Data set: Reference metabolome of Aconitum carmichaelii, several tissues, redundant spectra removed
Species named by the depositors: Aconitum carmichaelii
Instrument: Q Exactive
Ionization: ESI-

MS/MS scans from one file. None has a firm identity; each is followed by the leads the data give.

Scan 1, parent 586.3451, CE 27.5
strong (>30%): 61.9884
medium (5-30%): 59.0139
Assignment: Low-mass fragments fit 59.0139 C2H3O2-. Ranked ion formulas (unconfirmed): C26H52NO13- (score 0.43, explains 84%); C37H49NO3P- (score 0.09, explains 84%).

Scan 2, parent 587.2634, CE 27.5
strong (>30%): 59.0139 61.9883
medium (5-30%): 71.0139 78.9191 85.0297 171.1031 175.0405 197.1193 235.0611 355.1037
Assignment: Low-mass fragments fit 171.1031 C9H15O3-, 85.0297 C4H5O2-, 71.0139 C3H3O2-, 59.0139 C2H3O2-.

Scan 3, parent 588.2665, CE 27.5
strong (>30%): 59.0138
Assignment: Low-mass fragments fit 59.0138 C2H3O2-. Ranked ion formulas (unconfirmed): C27H42NO13- (score 0.90, explains 94%).
